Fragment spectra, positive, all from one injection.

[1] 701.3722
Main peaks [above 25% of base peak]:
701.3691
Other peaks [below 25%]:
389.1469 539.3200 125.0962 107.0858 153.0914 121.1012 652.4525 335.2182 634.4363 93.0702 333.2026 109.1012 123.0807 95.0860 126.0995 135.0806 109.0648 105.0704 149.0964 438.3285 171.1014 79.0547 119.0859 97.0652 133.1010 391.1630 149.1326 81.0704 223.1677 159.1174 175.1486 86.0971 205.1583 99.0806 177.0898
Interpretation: Mass differences fit C6H10O5 to 539.3200. Small ions: 171.1014 C9H15O3+, 159.1174 C12H15+, 153.0914 C9H13O2+, 149.1326 C11H17+, 149.0964 C10H13O+, 135.0806 C9H11O+, 133.1010 C10H13+, 125.0962 C8H13O+, 123.0807 C8H11O+, 121.1012 C9H13+, 119.0859 C9H11+, 109.1012 C8H13+, 109.0648 C7H9O+, 107.0858 C8H11+, 105.0704 C8H9+, 99.0806 C6H11O+, 97.0652 C6H9O+, 95.0860 C7H11+, 93.0702 C7H9+, 81.0704 C6H9+, 79.0547 C6H7+. Formula: undetermined. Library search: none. It comes off at 705 s.

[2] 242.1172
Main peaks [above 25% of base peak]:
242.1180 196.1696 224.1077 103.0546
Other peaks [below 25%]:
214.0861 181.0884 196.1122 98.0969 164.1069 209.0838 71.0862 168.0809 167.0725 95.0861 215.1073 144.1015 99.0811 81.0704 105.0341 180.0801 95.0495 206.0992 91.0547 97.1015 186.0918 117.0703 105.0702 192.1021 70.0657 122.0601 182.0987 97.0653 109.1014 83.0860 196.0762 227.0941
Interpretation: The ion is C15H16NO2+. Confidence 1.00. It comes off at 706 s.
Chance of each structure for C15H15NO2 [M+H]+: Mefenamic acid, Cc1cccc(Nc2ccccc2C(=O)O)c1C, p=0.16; other, p=0.84
Assigned peaks: 70.0657 C4H8N+ (loss of C11H8O2); 71.0862 C5H11+ (loss of C10H5NO2); 81.0704 C6H9+ (loss of C9H7NO2); 91.0547 C7H7+ (loss of C8H9NO2); 95.0495 C6H7O+ (loss of C9H9NO); 95.0861 C7H11+ (loss of C8H5NO2); 97.0653 C6H9O+ (loss of C9H7NO); 99.0811 C6H11O+ (loss of C9H5NO); 103.0546 C8H7+ (loss of C7H9NO2); 105.0341 C7H5O+ (loss of C8H11NO); 105.0702 C8H9+ (loss of C7H7NO2); 117.0703 C9H9+ (loss of C6H7NO2); 122.0601 C7H8NO+ (loss of C8H8O); 168.0809 C12H10N+ (loss of C3H6O2); 180.0801 C13H10N+ (loss of C2H6O2); 181.0884 C13H11N+•; 186.0918 C12H12NO+ (loss of C3H4O); 192.1021 C11H14NO2+ (loss of C4H2); 196.1122 C14H14N+ (loss of CH2O2); 209.0838 C14H11NO+•; 214.0861 C13H12NO2+ (loss of C2H4); 215.1073 C14H15O2+ (loss of HCN); 224.1077 C15H14NO+ (loss of H2O); 242.1180 C15H16NO2+ precursor

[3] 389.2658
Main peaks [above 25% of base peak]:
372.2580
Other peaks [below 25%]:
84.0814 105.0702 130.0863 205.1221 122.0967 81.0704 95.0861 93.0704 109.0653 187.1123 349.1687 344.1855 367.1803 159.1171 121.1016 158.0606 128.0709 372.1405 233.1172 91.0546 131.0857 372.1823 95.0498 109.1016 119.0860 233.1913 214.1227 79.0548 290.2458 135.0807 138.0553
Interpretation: Small ions: 159.1171 C12H15+, 130.0863 C6H12NO2+, 122.0967 C8H12N+, 121.1016 C9H13+, 109.0653 C7H9O+, 105.0702 C8H9+, 95.0861 C7H11+, 93.0704 C7H9+, 81.0704 C6H9+. Formula: undetermined. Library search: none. It comes off at 706 s.

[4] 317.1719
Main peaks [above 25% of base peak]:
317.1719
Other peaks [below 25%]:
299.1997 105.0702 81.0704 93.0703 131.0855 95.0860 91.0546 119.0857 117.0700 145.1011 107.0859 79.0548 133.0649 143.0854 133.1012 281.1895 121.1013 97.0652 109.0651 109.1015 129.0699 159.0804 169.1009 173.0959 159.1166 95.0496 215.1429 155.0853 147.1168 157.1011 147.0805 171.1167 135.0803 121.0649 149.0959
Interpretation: The ion is C17H26NaO4+. Another ion of the same compound would help confirm this. Confidence 0.94. It comes off at 709 s.
Assigned peaks: 79.0548 C6H7+; 81.0704 C6H9+; 91.0546 C7H7+; 93.0703 C7H9+; 95.0496 C6H7O+; 95.0860 C7H11+; 97.0652 C6H9O+; 105.0702 C8H9+; 107.0859 C8H11+; 109.0651 C7H9O+; 109.1015 C8H13+; 117.0700 C9H9+; 119.0857 C9H11+ (loss of C8H15NaO4); 121.0649 C8H9O+ (loss of C9H17NaO3); 121.1013 C9H13+ (loss of C8H13NaO4); 129.0699 C10H9+ (loss of C7H17NaO4); 131.0855 C10H11+ (loss of C7H15NaO4); 133.0649 C9H9O+ (loss of C8H17NaO3); 133.1012 C10H13+ (loss of C7H13NaO4); 135.0803 C9H11O+ (loss of C8H15NaO3); 143.0854 C11H11+ (loss of C6H15NaO4); 145.1011 C11H13+ (loss of C6H13NaO4); 147.0805 C10H11O+ (loss of C7H15NaO3); 147.1168 C11H15+ (loss of C6H11NaO4); 149.0959 C10H13O+ (loss of C7H13NaO3); 155.0853 C12H11+ (loss of C5H15NaO4); 157.1011 C12H13+ (loss of C5H13NaO4); 159.0804 C11H11O+ (loss of C6H15NaO3); 159.1166 C12H15+ (loss of C5H11NaO4); 169.1009 C13H13+ (loss of C4H13NaO4); 171.1167 C13H15+ (loss of C4H11NaO4); 173.0959 C12H13O+ (loss of C5H13NaO3); 215.1429 C15H19O+ (loss of C2H7NaO3); 317.1719 C17H26NaO4+ precursor

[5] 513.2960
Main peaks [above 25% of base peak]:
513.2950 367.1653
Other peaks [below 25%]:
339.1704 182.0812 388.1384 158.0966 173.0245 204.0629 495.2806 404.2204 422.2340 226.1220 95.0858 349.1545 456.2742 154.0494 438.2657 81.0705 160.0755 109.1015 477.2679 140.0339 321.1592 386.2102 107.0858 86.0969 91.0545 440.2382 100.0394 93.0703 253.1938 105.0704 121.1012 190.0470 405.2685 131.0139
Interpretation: Mass differences fit C3H9NO2 to 422.2340. Small ions: 160.0755 C10H10NO+, 158.0966 C11H12N+, 121.1012 C9H13+, 109.1015 C8H13+, 107.0858 C8H11+, 105.0704 C8H9+, 100.0394 C4H6NO2+, 95.0858 C7H11+, 93.0703 C7H9+, 91.0545 C7H7+, 86.0969 C5H12N+. Ranked ion formulas (unconfirmed): C29H41N2O6+ (65% of fragment height). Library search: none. It comes off at 715 s.

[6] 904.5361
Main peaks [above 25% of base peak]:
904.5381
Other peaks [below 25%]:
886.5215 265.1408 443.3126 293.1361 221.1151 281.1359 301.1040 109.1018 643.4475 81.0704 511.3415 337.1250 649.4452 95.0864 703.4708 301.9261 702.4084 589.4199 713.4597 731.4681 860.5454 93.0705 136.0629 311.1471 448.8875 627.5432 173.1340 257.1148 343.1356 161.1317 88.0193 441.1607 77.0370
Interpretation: Small ions: 93.0705 C7H9+, 81.0704 C6H9+. Formula: undetermined. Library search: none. It comes off at 734 s.

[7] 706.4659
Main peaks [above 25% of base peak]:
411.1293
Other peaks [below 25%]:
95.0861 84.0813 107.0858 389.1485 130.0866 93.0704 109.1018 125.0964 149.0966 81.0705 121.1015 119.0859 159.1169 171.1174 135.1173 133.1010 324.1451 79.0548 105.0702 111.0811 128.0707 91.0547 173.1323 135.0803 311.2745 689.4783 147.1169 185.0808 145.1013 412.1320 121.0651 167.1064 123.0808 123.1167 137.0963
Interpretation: Small ions: 173.1323 C13H17+, 171.1174 C13H15+, 159.1169 C12H15+, 149.0966 C10H13O+, 147.1169 C11H15+, 145.1013 C11H13+, 135.1173 C10H15+, 135.0803 C9H11O+, 133.1010 C10H13+, 130.0866 C6H12NO2+, 128.0707 C6H10NO2+, 125.0964 C8H13O+, 123.0808 C8H11O+, 121.1015 C9H13+, 121.0651 C8H9O+, 119.0859 C9H11+, 111.0811 C7H11O+, 109.1018 C8H13+, 107.0858 C8H11+, 105.0702 C8H9+, 95.0861 C7H11+, 93.0704 C7H9+, 91.0547 C7H7+, 84.0813 C5H10N+, 79.0548 C6H7+. Often a marker: 84.0813 (lysine or pipecolate immonium); isomers are possible. Ranked ion formulas (unconfirmed): C36H69NO10P+ (90% of fragment height). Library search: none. It comes off at 736 s.

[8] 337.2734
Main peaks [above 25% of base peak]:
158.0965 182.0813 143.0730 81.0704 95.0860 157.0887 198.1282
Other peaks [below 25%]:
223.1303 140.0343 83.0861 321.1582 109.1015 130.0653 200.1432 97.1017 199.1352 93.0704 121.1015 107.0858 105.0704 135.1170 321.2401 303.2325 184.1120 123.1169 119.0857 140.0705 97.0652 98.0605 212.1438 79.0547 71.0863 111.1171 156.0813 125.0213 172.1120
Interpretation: Small ions: 135.1170 C10H15+, 130.0653 C9H8N+, 123.1169 C9H15+, 121.1015 C9H13+, 119.0857 C9H11+, 111.1171 C8H15+, 109.1015 C8H13+, 107.0858 C8H11+, 105.0704 C8H9+, 98.0605 C5H8NO+, 97.1017 C7H13+, 97.0652 C6H9O+, 95.0860 C7H11+, 93.0704 C7H9+, 83.0861 C6H11+, 81.0704 C6H9+, 79.0547 C6H7+. Often a marker: 130.0653 (indole methylene); isomers are possible. Formula: undetermined. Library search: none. It comes off at 747 s.

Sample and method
Instrument: Q Exactive
Run type: medium control
Medium: YMS
Extract: methanol
Data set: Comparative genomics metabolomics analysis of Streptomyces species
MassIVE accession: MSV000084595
